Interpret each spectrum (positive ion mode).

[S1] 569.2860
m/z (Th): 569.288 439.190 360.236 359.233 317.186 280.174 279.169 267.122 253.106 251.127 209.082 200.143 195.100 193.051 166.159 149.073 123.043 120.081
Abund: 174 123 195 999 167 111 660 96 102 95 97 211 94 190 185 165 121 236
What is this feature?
Fragments with one fitting formula: 166.159 C11H20N+, 120.081 C8H10N+. Observed at 3.7 min.

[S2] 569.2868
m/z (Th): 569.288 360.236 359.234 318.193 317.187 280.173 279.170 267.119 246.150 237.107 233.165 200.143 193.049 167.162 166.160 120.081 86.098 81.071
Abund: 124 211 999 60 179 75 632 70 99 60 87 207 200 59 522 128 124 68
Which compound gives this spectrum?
Fragments with one fitting formula: 166.160 C11H20N+, 120.081 C8H10N+, 86.098 C5H12N+, 81.071 C6H9+. Observed at 3.6 min.

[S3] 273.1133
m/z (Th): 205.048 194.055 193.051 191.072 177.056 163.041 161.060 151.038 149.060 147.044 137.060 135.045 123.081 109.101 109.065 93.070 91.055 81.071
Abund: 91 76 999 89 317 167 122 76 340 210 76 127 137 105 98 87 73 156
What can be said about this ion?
Ion formula probably C16H17O4+. Confidence 0.90. Observed at 3.6 min.
Fragment ions: m/z 81.071 C6H9+; m/z 91.055 C7H7+; m/z 93.070 C7H9+; m/z 109.065 C7H9O+; m/z 109.101 C8H13+; m/z 123.081 C8H11O+; m/z 135.045 C8H7O2+; m/z 147.044 C9H7O2+; m/z 149.060 C9H9O2+; m/z 161.060 C10H9O2+; m/z 163.041 C9H7O3+; m/z 177.056 C10H9O3+ loss of C6H8O; m/z 191.072 C11H11O3+ loss of C5H6O; m/z 193.051 C10H9O4+ loss of C6H8

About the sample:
Source: Eucasphaeria capensis
MS platform: impact HD
Preparation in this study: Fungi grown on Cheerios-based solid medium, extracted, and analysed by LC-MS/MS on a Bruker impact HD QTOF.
Material: fungal culture extract
Medium: Cheerios-based medium
Project: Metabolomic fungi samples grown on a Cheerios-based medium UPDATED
